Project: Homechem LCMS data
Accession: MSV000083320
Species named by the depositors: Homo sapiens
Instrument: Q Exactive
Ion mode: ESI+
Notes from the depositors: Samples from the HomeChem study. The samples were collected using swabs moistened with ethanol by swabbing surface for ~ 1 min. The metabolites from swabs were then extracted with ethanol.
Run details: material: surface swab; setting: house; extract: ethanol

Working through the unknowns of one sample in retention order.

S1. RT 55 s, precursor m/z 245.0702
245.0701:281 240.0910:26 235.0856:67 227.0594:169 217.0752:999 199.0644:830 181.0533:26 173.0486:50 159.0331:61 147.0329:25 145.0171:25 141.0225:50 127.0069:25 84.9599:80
Reads as metal adduct ion. Confidence 0.85.

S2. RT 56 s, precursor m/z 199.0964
199.0947:110[precursor] 181.0854:41[C10H13O3+ (loss of H2O)] 181.0500:60 173.0487:63 155.0704:194[C8H11O3+ (loss of C2H4O)] 153.0912:115[C9H13O2+ (loss of CH2O2)] 140.0469:999[C7H8O3+•] 139.0756:71[C8H11O2+ (loss of C2H4O2)] 135.0806:64[C9H11O+ (loss of CH2O2 + H2O)] 123.0442:150[C7H7O2+ (loss of C3H8O2)] 111.0804:40 109.0650:108[C7H9O+ (loss of C3H6O3)] 95.0493:527[C6H7O+] 93.0699:41[C7H9+]
Ion formula probably C10H15O4+. This scan alone may not settle the call. Confidence 0.65.

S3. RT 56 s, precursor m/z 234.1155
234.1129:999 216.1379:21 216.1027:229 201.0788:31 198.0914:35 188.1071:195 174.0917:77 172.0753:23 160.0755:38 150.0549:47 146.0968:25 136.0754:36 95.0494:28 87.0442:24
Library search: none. No confident formula. By mass alone: 87.0442 C4H7O2+.

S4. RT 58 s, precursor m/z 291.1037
291.1010:39[precursor] 274.0753:24 273.0946:28 182.0638:23 170.0813:29 162.0586:238[C6H12NO2S+] 147.0441:29 145.0320:999[C6H9O2S+] 139.0392:159[C7H7O3+] 130.0501:126[C5H8NO3+] 123.0442:82[C7H7O2+] 116.0528:80[C5H10NS+] 99.0264:73[C5H7S+] 84.0447:347[C4H6NO+]
Tentatively Glutamyl-S-allylcysteine, C=CCSCC(NC(=O)CCC(N)C(=O)O)C(=O)O or a related isomer (C11H18N2O5S, [M+H]+). Confidence 0.66.
Chance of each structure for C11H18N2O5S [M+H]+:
  Glutamyl-S-allylcysteine, C=CCSCC(NC(=O)CCC(N)C(=O)O)C(=O)O (0.14)
  CC=CSCC(NC(=O)CCC(N)C(=O)O)C(=O)O (0.11)
  other (0.75)

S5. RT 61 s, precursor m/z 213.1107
213.1100:999[precursor] 195.1001:106[C9H16NaO3+ (loss of H2O)] 195.0649:39 177.0549:32 167.0704:56 165.0552:49 153.0914:67[C9H13O2+ (loss of H5NaO2)] 151.0392:105 149.0599:48 135.0442:41 125.0598:95[C7H9O2+ (loss of C2H9NaO2)] 111.0804:55[C7H11O+] 107.0493:41[C7H7O+] 99.0440:32[C5H7O2+]
Ion formula probably C9H18NaO4+. This scan alone may not settle the call. Confidence 0.73.

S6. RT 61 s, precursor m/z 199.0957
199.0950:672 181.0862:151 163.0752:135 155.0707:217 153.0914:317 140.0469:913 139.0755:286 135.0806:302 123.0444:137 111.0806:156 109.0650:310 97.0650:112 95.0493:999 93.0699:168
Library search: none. No confident formula. Precursor loses H2O to 181.0862, 2 H2O to 163.0752, C2H4O2 to 139.0755, CH2O2 + H2O to 135.0806. By mass alone: 155.0707 C8H11O3+, 153.0914 C9H13O2+, 135.0806 C9H11O+, 123.0444 C7H7O2+, 111.0806 C7H11O+, 109.0650 C7H9O+, 97.0650 C6H9O+, 95.0493 C6H7O+, 93.0699 C7H9+.

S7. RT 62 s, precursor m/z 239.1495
239.1478:80[precursor] 221.1151:121 221.0800:92 209.1176:64 193.0862:99 179.1066:72 179.0706:85 175.0753:80 161.0961:81 133.0861:317[C6H13O3+] 123.0807:79[C8H11O+] 111.0805:123[C7H11O+] 99.0443:81[C5H7O2+] 89.0599:999[C4H9O2+]
[M+H]+ of C10H22O6, probably pentaethylene glycol, OCCOCCOCCOCCOCCO. Confidence 0.84.
Chance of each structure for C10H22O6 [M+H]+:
  pentaethylene glycol, OCCOCCOCCOCCOCCO (0.84)
  other (0.16)

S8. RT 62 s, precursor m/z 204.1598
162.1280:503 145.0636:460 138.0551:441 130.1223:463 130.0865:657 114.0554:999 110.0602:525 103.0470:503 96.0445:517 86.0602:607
Ion formula probably C10H22NO3+.

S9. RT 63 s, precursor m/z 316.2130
316.2124:835[precursor] 260.1500:26 216.1235:999[C10H18NO4+] 176.0920:225[C7H14NO4+] 159.0656:290[C7H11O4+] 144.0654:35 123.1169:47[C9H15+] 115.0392:61[C5H7O3+] 102.0916:73[C5H12NO+] 99.0441:68[C5H7O2+] 87.0442:45[C4H7O2+] 85.0650:58[C5H9O+] 84.0809:57[C5H10N+] 81.0701:27
Tentatively COC(=O)CCC(=O)OCCN1C(C)(C)CC(O)CC1(C)C (C16H29NO5, [M+H]+). Confidence 0.66.
Chance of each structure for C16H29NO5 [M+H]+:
  COC(=O)CCC(=O)OCCN1C(C)(C)CC(O)CC1(C)C (0.66)
  C=C(CC(=O)OC)OOCCN1C(C)(C)CC(O)CC1(C)C (0.06)
  COC(=O)CCC(=O)OCCN1C(C)(C)CCC(O)C1(C)C (0.03)
  other (0.25)

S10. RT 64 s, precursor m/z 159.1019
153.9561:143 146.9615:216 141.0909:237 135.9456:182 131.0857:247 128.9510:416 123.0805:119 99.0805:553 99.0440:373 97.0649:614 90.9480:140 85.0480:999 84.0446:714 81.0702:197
Likely formula C8H14O3 ([M+H]+, ion C8H15O3+). Some main peaks are unassigned, so the spectrum may be mixed.

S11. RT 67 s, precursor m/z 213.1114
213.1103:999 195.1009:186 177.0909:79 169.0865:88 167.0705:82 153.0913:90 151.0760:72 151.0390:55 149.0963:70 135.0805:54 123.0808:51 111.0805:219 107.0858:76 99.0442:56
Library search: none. No confident formula. Precursor loses H2O to 195.1009, 2 H2O to 177.0909, C2H6O to 167.0705, C2H4O2 to 153.0913. By mass alone: 169.0865 C9H13O3+, 153.0913 C9H13O2+, 151.0760 C9H11O2+, 149.0963 C10H13O+, 135.0805 C9H11O+, 123.0808 C8H11O+, 111.0805 C7H11O+, 107.0858 C8H11+, 99.0442 C5H7O2+.

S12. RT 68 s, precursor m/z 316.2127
316.2124:867[precursor] 216.1235:999[C10H18NO4+] 184.1696:23 176.0920:226[C7H14NO4+] 159.0654:273[C7H11O4+] 144.0658:31 128.1070:22 123.1170:53[C9H15+] 115.0393:58[C5H7O3+] 102.0915:78[C5H12NO+] 99.0441:63[C5H7O2+] 87.0442:37 85.0650:57[C5H9O+] 84.0811:53[C5H10N+]
Tentatively COC(=O)CCC(=O)OCCN1C(C)(C)CC(O)CC1(C)C (C16H29NO5, [M+H]+). Confidence 0.66.
Chance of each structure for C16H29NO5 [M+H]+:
  COC(=O)CCC(=O)OCCN1C(C)(C)CC(O)CC1(C)C (0.66)
  C=C(CC(=O)OC)OOCCN1C(C)(C)CC(O)CC1(C)C (0.06)
  COC(=O)CCC(=O)OCCN1C(C)(C)CCC(O)C1(C)C (0.03)
  other (0.25)

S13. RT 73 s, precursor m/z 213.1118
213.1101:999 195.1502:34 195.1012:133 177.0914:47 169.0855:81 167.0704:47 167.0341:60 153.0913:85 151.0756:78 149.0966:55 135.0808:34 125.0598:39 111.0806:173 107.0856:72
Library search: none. Formula candidates: C11H17O4+ (score 0.86, explains 77%). Under C11H17O4+: main product ions: 195.1012 C11H15O3+, 177.0914 C11H13O2+, 169.0855 C9H13O3+, 167.0704 C9H11O3+, 153.0913 C9H13O2+, 151.0756 C9H11O2+, 149.0966 C10H13O+, 135.0808 C9H11O+, 125.0598 C7H9O2+, 111.0806 C7H11O+, 107.0856 C8H11+. Precursor loses H2O to 195.1012, C2H6O to 167.0704, C2H4O2 to 153.0913, CH2O2 + H2O to 149.0966.

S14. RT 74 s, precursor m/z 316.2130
316.2125:864[precursor] 216.1234:999[C10H18NO4+] 184.1700:24 176.0920:233[C7H14NO4+] 159.0655:304[C7H11O4+] 144.0656:31 123.1171:52[C9H15+] 115.0392:67[C5H7O3+] 102.0915:77[C5H12NO+] 99.0442:65[C5H7O2+] 87.0442:56[C4H7O2+] 85.0651:62[C5H9O+] 84.0810:49[C5H10N+] 81.0701:23
Tentatively COC(=O)CCC(=O)OCCN1C(C)(C)CC(O)CC1(C)C (C16H29NO5, [M+H]+). Confidence 0.66.
Chance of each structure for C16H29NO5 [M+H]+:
  COC(=O)CCC(=O)OCCN1C(C)(C)CC(O)CC1(C)C (0.66)
  C=C(CC(=O)OC)OOCCN1C(C)(C)CC(O)CC1(C)C (0.06)
  COC(=O)CCC(=O)OCCN1C(C)(C)CCC(O)C1(C)C (0.03)
  other (0.25)

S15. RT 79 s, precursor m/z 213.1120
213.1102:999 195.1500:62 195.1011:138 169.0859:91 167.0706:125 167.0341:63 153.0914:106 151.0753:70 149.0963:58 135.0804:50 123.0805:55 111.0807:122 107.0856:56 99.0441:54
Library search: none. No confident formula. Precursor loses H2O to 195.1011, C2H6O to 167.0706, C2H4O2 to 153.0914, CH2O2 + H2O to 149.0963. By mass alone: 167.0706 C9H11O3+, 153.0914 C9H13O2+, 149.0963 C10H13O+, 135.0804 C9H11O+, 123.0805 C8H11O+, 111.0807 C7H11O+, 107.0856 C8H11+, 99.0441 C5H7O2+.
